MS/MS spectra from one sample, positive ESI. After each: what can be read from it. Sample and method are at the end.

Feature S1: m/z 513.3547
513.3537 100 (precursor), 177.0878 36 (C9H14NaO2+), 276.1700 33, 205.0871 17, 189.1245 16 (C11H18NaO+), 206.0896 12, 278.1835 10, 233.1171 9 (C14H17O3+), 166.0602 7, 79.0535 6 (C6H7+), 125.0565 5 (C5H10NaO2+), 106.0360 5, 308.1480 5, 401.2780 5, 257.2264 5 (C19H29+), 148.9740 5, 179.0671 5 (C8H12NaO3+), 178.0965 5, 309.2654 5, 110.0306 5, 275.1548 5, 350.6520 5, 293.1737 5 (C17H25O4+), 191.0809 5, 318.2111 5, 235.1453 4, 242.9203 4, 105.0694 4 (C8H9+)
Best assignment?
Tentative composition C30H50NaO5+. Estimated probability 0.66. tR 530 s.

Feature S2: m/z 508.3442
150.0585 100 (C5H12NO2S+), 323.2737 38 (C24H35+), 341.2839 25 (C24H37O+), 133.0318 23 (C5H9O2S+), 104.0517 17 (C4H10NS+), 490.3321 17, 342.2847 10, 442.3289 10, 227.1802 9, 213.1665 9 (C13H25S+), 491.3311 9, 161.1335 8, 149.1312 7 (C11H17+), 151.0596 7, 217.1917 5, 121.1018 5 (C9H13+), 163.1513 5, 152.0526 5 (C8H10NS+), 159.1204 4 (C9H19S+), 324.2816 4, 199.1472 4 (C15H19+), 241.2020 4, 175.1428 4, 229.1960 4, 203.1780 4, 231.1755 4, 187.1458 4, 215.1787 4
Which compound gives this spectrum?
[M+H]+ of C29H49NO4S; probably methioninolithocholic acid, CSCCC(NC(=O)CCC(C)C1CCC2C3CCC4CC(O)CCC4(C)C3CCC12C)C(=O)O or a near isomer. Estimated probability 0.73. tR 401 s.
Ranked candidates for C29H49NO4S [M+H]+: methioninolithocholic acid, CSCCC(NC(=O)CCC(C)C1CCC2C3CCC4CC(O)CCC4(C)C3CCC12C)C(=O)O: 0.31; none of these: 0.69

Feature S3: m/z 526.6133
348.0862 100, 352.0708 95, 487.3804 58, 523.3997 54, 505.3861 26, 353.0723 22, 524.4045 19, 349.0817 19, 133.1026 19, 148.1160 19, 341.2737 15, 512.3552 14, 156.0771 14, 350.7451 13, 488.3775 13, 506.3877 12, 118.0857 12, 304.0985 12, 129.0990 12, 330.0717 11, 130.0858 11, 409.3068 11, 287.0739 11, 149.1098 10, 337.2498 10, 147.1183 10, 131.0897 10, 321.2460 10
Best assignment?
Fragments with one fitting formula: 130.0858 C6H12NO2+, 118.0857 C5H12NO2+. tR 286 s.

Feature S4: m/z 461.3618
165.0906 100 (C10H13O2+), 205.1219 31 (C13H17O2+), 163.1138 20, 177.0922 16, 119.0837 14, 95.0829 14, 136.0751 13, 425.3348 12, 166.0903 11, 109.0990 10, 165.0526 10, 149.0963 10 (C10H13O+), 182.0813 10, 203.1079 9, 443.3498 8 (C29H47O3+ loss of H2O), 121.1036 8, 81.0709 7, 162.0690 7, 199.1429 7, 206.1225 7, 191.1065 7 (C12H15O2+), 217.1222 6 (C14H17O2+), 415.3163 6, 191.0427 6, 203.1772 6, 117.0705 6 (C9H9+), 276.2045 6, 369.2959 6
Annotation?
Ion C29H49O4+, likely [M+H]+ of C29H48O4; structure open. Estimated probability 0.81. tR 435 s.
Ranked candidates: 13'-carboxy-alpha-tocopherol, Cc1c(C)c2c(c(C)c1O)CCC(C)(CCCC(C)CCCC(C)CCCC(C)C(=O)O)O2 as [M+H]+: 0.40; Cc1c(C)c2c(c(C)c1O)CCC(C)(CCCC(C)CCCC(C)(O)CCC(O)C(C)(C)O)O2 as [M+H-H2O]+: 0.05; none of these: 0.55

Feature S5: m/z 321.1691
165.0546 100 (C9H9O3+), 205.0871 17, 166.0560 15, 189.0909 15 (C12H13O2+), 221.0827 13, 137.0917 11, 149.0569 10, 187.1472 9 (C14H19+), 167.0644 9, 111.0446 9 (C6H7O2+), 133.0613 8, 109.0640 8 (C7H9O+), 97.0695 8, 155.0853 7 (C12H11+), 203.1414 7, 189.0162 7, 190.1320 7, 273.1493 7, 137.0567 7, 187.0912 7, 183.1292 7, 159.0897 7, 167.0221 7, 209.1069 7, 223.8781 7, 157.1062 6, 270.0637 6, 211.1211 6
Best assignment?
Ion C18H25O5+, likely [M+H]+ of C18H24O5; structure open. Estimated probability 0.71. tR 304 s.

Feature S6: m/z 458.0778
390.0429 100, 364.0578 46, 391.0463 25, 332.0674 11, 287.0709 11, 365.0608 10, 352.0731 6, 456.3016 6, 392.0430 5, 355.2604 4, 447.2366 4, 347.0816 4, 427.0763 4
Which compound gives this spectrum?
Tentative formulas, best first: C22H15F3N3O3S+ (score 0.57, explains 77%). tR 301 s.

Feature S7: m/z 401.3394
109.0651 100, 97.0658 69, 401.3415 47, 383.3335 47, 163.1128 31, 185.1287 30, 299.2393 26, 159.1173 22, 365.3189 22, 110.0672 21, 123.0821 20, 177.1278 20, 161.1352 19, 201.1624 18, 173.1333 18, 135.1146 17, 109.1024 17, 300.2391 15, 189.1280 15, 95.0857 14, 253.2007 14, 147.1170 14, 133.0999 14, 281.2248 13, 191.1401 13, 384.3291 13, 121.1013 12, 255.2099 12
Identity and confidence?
Ion C27H45O2+, likely [M+H]+ of C27H44O2; structure open. tR 483 s.

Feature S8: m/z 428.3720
165.0914 100 (C10H13O2+), 324.3255 54 (C21H42NO+), 428.3757 41 (precursor), 85.0287 29 (C4H5O2+), 311.2908 19, 133.0998 17, 205.1175 16, 175.1493 13, 369.3036 12, 105.0693 12 (C8H9+), 165.1342 11, 366.3087 9, 163.0765 9, 144.0991 9, 84.0798 9 (C5H10N+), 165.0581 8, 166.0939 8, 162.0699 8, 161.1882 8, 135.1143 8, 107.0857 8 (C8H11+), 180.1225 8 (C7H18NO4+), 172.0918 8, 203.1890 8, 120.0867 8, 179.1078 7, 386.9749 7, 189.0127 7
What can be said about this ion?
Tentative composition C25H50NO4+. Estimated probability 0.53. tR 433 s.

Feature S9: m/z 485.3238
321.2765 100 (C19H38NaO2+), 187.0365 78 (C9H8NaO3+), 485.3238 62 (precursor), 322.2786 24, 135.0763 11, 188.0378 9, 383.2020 8, 201.1557 7, 309.2547 7, 343.2741 7, 248.1508 7, 132.1027 7, 392.7772 7, 186.1443 6, 166.9973 6, 271.2444 6, 275.2330 6 (C17H32NaO+), 483.3467 6, 271.2045 6 (C19H27O+), 372.8068 6, 391.2411 6, 412.8660 6, 135.1212 6, 216.1851 6, 239.2450 6, 182.9378 6, 206.1555 6, 283.0762 6
Annotation?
Tentative composition C28H46NaO5+. Another ion of the same compound would help confirm this. Estimated probability 0.66. tR 440 s.

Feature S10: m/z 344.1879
239.1462 100 (C14H23OS+), 222.1843 28 (C14H24NO+), 240.1492 11, 240.1929 8, 139.0215 6 (C7H7OS+), 241.1374 5, 223.1799 4, 163.1451 4, 238.1627 4, 258.1528 4, 97.0084 3, 280.1765 3
Best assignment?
Tentative composition C17H30NO4S+. Estimated probability 0.57. tR 305 s.

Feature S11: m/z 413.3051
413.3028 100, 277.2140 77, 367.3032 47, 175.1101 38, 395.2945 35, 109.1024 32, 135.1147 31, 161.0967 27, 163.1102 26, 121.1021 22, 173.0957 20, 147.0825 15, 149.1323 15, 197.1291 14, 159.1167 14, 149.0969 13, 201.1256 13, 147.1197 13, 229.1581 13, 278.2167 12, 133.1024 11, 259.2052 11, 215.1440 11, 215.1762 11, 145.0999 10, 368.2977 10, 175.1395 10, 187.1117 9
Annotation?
The ion is C27H41O3+. A better scan would help confirm this. tR 450 s.

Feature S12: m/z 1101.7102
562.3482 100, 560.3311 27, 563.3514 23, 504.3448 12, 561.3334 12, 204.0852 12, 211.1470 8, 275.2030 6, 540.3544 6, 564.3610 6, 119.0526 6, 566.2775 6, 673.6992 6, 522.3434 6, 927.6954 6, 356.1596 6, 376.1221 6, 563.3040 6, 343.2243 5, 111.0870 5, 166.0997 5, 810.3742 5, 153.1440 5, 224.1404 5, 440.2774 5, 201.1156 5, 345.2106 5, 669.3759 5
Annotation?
Tentative composition C66H98N2NaO10+. Some main peaks are unassigned, so the spectrum may be mixed. tR 378 s.

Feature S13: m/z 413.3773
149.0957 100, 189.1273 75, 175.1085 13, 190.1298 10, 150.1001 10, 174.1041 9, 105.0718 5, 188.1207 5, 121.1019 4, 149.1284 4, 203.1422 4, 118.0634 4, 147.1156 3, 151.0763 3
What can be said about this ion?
Tentative formulas, best first: C29H49O+ (score 0.77, explains 41%). Under C29H49O+: assigned ions: 189.1273 C13H17O+, 149.0957 C10H13O+, 121.1019 C9H13+. tR 472 s.

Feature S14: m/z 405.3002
369.2788 100 (C25H37O2+ loss of 2 H2O), 159.1173 81 (C12H15+), 355.2621 74 (C24H35O2+ loss of CH6O2), 119.0491 57 (C8H7O+), 337.2524 56 (C24H33O+ loss of CH8O3), 199.1507 39, 331.3150 39, 145.1011 38 (C11H13+), 213.1626 36 (C16H21+), 173.1335 35, 133.0992 29, 177.1273 29 (C12H17O+), 149.1316 28 (C11H17+), 121.1016 26 (C9H13+), 185.1345 24, 105.0691 22 (C8H9+), 147.1150 22, 309.2576 21 (C23H33+ loss of C2H8O4), 183.1156 21 (C14H15+), 319.2410 19 (C24H31+ loss of CH10O4), 161.1334 19, 358.3212 19, 107.0886 18, 187.1510 17, 175.1476 16 (C13H19+), 197.1319 16 (C15H17+), 313.2144 16, 131.0847 16 (C10H11+)
Which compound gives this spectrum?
[M+H]+ of C25H40O4; probably COC(=O)CCC(C)C1CCC2C3CC(=O)C4CC(O)CCC4(C)C3CCC12C or a near isomer. Estimated probability 0.80. tR 348 s.
Ranked candidates for C25H40O4 [M+H]+: COC(=O)CCC(C)C1CCC2C3C(=O)CC4CC(O)CCC4(C)C3CCC12C: 0.24; COC(=O)CCC(C)C1CCC2C3CC(=O)C4CC(O)CCC4(C)C3CCC12C: 0.08; none of these: 0.68

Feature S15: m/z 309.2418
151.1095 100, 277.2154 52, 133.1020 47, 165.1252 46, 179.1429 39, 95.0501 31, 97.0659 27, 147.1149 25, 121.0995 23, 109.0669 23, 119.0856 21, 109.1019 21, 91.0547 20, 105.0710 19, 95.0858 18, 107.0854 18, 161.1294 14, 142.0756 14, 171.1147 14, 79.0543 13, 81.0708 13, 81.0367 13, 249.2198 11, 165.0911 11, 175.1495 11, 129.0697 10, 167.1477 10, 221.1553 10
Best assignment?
Ion C19H33O3+, likely [M+H]+ of C19H32O3; structure open. tR 456 s.

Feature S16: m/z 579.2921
301.1407 100 (C16H22NaO4+), 302.1430 21, 355.2644 12, 243.2105 5 (C18H27+), 542.4092 5, 360.2996 4, 119.0851 4 (C9H11+), 185.0099 4, 577.3485 4, 347.1695 4, 329.2626 4, 128.0695 4, 95.0831 4, 213.1347 4, 227.1833 4, 250.0648 4, 465.3312 4, 245.0801 4, 521.2620 4, 280.0279 4, 268.0524 3, 285.9519 3, 174.0275 3, 231.1517 3, 501.4313 3, 131.0004 3, 387.7314 3, 103.0559 3
Identity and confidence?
Tentative composition C32H44NaO8+. Estimated probability 0.80. tR 410 s.

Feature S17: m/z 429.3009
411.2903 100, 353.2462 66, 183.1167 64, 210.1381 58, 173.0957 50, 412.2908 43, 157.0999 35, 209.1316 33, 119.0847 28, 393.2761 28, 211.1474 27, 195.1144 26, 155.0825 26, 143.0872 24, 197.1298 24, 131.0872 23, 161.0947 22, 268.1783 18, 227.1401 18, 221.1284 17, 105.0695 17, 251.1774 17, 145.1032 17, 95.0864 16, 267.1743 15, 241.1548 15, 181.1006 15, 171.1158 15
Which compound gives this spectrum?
Precursor loses H2O to 411.2903. Fragments with one fitting formula: 119.0847 C9H11+, 105.0695 C8H9+. tR 381 s.

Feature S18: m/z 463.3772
165.0909 100 (C10H13O2+), 177.0906 37 (C11H13O2+), 205.1209 36 (C13H17O2+), 191.1045 25, 149.0947 17, 163.1098 16, 166.0937 16, 203.1070 14 (C13H15O2+), 219.1395 13, 427.3592 12, 231.1387 12, 203.1411 8, 151.0754 6 (C9H11O2+), 217.1196 6, 245.1529 6 (C16H21O2+), 175.1109 6 (C12H15O+), 204.1101 6, 173.0934 6, 164.1132 5, 139.0757 5 (C8H11O2+), 189.0909 5 (C12H13O2+), 428.3586 5, 137.0930 5, 220.1430 4, 218.1297 4, 275.2006 4 (C18H27O2+), 261.1851 4 (C17H25O2+), 185.1308 4
Annotation?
Tentative composition C29H51O4+. Another ion of the same compound would help confirm this. Estimated probability 0.86. tR 494 s.

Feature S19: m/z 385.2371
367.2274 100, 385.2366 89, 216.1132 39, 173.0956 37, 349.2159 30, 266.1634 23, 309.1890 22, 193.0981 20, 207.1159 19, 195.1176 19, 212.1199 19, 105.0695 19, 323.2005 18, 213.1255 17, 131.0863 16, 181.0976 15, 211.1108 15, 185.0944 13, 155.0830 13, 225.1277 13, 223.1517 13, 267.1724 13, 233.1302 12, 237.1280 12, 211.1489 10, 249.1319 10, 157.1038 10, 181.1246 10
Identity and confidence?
The ion is C24H33O4+. tR 308 s.

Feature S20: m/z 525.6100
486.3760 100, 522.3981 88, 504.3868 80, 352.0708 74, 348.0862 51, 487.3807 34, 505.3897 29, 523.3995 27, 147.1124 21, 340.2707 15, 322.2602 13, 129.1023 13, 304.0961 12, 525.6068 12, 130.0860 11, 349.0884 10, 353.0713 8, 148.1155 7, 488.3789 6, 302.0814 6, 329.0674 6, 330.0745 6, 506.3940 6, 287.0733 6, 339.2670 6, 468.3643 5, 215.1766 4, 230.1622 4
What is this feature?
Fragments with one fitting formula: 147.1124 C6H15N2O2+, 130.0860 C6H12NO2+, 129.1023 C6H13N2O+. tR 285 s.

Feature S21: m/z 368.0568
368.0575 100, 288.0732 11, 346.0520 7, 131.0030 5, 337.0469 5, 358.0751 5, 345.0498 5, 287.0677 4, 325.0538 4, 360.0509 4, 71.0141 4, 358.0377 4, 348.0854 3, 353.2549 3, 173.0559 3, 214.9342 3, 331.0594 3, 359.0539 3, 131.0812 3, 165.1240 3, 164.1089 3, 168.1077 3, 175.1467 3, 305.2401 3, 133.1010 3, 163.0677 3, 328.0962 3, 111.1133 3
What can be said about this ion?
Fragments with one fitting formula: 173.0559 C6H9N2O4+, 133.1010 C10H13+, 131.0812 C5H11N2O2+. tR 336 s.

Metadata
Species: Mus musculus
Mass spectrometer: impact
Extract: methanol-water (1:1)
Material: caecum tissue
Health: healthy
Method: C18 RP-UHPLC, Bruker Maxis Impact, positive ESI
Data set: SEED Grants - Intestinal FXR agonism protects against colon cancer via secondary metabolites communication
